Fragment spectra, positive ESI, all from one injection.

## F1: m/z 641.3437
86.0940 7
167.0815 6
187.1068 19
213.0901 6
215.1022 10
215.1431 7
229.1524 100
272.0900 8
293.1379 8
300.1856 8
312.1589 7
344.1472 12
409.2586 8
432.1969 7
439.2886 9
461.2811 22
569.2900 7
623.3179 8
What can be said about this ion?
Precursor loses C6H12O6 to 461.2811. Retention 4.5 min.

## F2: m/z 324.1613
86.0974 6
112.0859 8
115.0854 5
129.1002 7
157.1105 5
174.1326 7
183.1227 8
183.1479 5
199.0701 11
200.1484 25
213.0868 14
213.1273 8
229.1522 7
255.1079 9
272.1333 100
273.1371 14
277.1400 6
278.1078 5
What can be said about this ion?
Small ions: 174.1326 C6H16N5O+, 115.0854 C5H11N2O+, 112.0859 C5H10N3+. Retention 2.7 min.

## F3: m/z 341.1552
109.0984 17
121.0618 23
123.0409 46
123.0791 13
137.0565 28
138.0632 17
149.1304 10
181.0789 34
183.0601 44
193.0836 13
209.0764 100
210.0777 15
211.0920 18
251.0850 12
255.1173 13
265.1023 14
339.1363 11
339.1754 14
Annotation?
Best ion formula, uncertain: C15H26NaO7+. The call may need more than this one scan. Retention 11.1 min.

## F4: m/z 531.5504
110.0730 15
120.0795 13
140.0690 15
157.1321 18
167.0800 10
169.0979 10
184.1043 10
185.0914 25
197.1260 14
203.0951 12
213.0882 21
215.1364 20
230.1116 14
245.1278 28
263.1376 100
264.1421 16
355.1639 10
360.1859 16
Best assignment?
Small ions: 120.0795 C8H10N+. Retention 3.6 min.

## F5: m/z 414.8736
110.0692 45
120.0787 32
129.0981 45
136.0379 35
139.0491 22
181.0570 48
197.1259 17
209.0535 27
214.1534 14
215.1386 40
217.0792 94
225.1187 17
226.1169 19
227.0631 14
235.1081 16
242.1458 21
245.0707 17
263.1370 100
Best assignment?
Small ions: 139.0491 C6H7N2O2+. Retention 3.6 min.

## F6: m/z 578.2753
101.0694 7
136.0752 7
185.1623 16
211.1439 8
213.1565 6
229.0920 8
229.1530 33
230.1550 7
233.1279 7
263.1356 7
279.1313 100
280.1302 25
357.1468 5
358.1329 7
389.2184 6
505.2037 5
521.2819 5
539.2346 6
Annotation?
Small ions: 136.0752 C8H10NO+, 101.0694 C4H9N2O+. Retention 4.1 min.

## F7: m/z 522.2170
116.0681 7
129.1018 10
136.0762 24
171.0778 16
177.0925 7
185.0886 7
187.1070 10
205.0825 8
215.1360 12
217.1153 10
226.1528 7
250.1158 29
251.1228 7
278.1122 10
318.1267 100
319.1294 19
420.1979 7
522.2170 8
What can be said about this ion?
Small ions: 129.1018 C6H13N2O+. Retention 3.0 min.

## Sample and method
Organism: Mus musculus
Acquired on: maXis
Preparation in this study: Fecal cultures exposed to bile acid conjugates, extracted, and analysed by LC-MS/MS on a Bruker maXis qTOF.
Treatment: Leu-conjugated bile acid
Method: LC-MS maXis
Material: fecal culture
Dose: 5 uM
Study: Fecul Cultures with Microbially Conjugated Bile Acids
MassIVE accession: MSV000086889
